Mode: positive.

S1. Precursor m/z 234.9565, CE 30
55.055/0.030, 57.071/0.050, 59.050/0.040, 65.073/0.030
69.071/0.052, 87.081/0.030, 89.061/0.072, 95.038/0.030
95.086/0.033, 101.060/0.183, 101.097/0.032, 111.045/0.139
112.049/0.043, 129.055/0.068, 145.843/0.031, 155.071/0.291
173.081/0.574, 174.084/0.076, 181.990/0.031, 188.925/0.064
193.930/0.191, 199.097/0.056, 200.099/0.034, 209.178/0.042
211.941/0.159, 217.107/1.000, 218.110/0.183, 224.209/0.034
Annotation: Formula: undetermined. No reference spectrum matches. Eluted at 778 s.

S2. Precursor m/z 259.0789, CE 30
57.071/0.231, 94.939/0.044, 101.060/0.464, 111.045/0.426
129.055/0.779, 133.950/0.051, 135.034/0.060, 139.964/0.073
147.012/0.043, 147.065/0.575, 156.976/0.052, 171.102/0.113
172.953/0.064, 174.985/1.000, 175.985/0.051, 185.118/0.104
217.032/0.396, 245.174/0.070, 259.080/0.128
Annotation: Precursor loses C3H6 to 217.032. Ranked ion formulas (unconfirmed): C9H16NaO7+ (63% of fragment height). The first would be C9H16O7 as [M+Na]+. Assuming C9H16NaO7+: peaks explained: 217.032 C6H10NaO7+, 174.985 C3H4NaO7+, 156.976 C3H2NaO6+, 147.065 C6H11O4+, 129.055 C6H9O3+, 111.045 C6H7O2+, 101.060 C5H9O2+, 57.071 C4H9+. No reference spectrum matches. The spectrum may be mixed. Eluted at 780 s.

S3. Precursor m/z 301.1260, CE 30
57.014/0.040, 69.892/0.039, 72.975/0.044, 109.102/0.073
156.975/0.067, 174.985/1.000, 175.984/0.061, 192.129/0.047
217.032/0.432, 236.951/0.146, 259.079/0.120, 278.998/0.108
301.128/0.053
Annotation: Precursor loses C3H6 to 259.079. Formula: undetermined. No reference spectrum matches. Eluted at 783 s.

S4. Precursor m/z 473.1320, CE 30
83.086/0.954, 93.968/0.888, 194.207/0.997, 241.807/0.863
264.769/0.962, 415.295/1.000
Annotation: Ion formula C21H26KN2O8+; adduct and structure open. Another ion of the same compound would help confirm this. Some main peaks are unassigned, so the spectrum may be mixed. Eluted at 804 s.

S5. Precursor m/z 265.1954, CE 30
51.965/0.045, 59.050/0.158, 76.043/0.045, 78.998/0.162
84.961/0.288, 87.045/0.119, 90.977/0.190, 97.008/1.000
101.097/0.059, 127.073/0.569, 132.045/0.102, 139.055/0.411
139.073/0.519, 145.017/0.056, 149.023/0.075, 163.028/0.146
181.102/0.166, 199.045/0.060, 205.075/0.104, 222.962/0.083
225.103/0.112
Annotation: Formula: undetermined. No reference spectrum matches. Eluted at 805 s.

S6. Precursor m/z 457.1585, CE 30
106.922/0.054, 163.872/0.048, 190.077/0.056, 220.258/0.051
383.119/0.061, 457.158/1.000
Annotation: Ion formula C21H26N2NaO8+; adduct and structure open. Another ion of the same compound would help confirm this. Eluted at 888 s.

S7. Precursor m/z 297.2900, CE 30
57.071/0.236 (C4H9+), 67.055/0.447 (C5H7+), 69.071/0.597 (C5H9+), 71.086/0.196 (C5H11+)
81.071/0.816 (C6H9+), 83.086/0.617 (C6H11+), 95.086/1.000 (C7H11+), 97.102/0.454 (C7H13+)
100.076/0.193 (C5H10NO+ (loss of C13H27N)), 107.087/0.180 (C8H11+ (loss of C10H26N2O)), 109.102/0.768 (C8H13+ (loss of C10H24N2O)), 114.092/0.208 (C6H12NO+ (loss of C12H25N))
123.117/0.385 (C9H15+ (loss of C9H22N2O)), 133.102/0.270 (C10H13+ (loss of C8H24N2O)), 135.117/0.282 (C10H15+ (loss of C8H22N2O)), 142.123/0.181 (C8H16NO+ (loss of C10H21N))
147.116/0.248 (C11H15+ (loss of C7H22N2O)), 149.133/0.276 (C11H17+ (loss of C7H20N2O)), 154.942/0.325, 161.133/0.249 (C12H17+ (loss of C6H20N2O))
163.148/0.223 (C12H19+ (loss of C6H18N2O)), 172.953/0.386, 213.941/0.197, 222.962/0.267
232.928/0.346, 245.227/0.641, 263.238/0.627, 280.264/0.184 (C18H34NO+ (loss of NH3))
Annotation: A weak lead: FA 18:2 amide, C18H33NO, [M+NH4]+. Another ion of the same compound would help confirm this. (p = 0.59). Eluted at 891 s.

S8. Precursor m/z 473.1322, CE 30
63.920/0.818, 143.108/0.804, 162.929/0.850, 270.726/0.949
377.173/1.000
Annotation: Tentative composition C21H26KN2O8+. Another ion of the same compound would help confirm this. Eluted at 894 s.

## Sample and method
Organism listed for the study: Reticulitermes speratus
Acquired on: Q Exactive
Sample metadata: isolate: SMC_MT548; tissue: Soldier midgut content; organism: Reticulitermes speratus
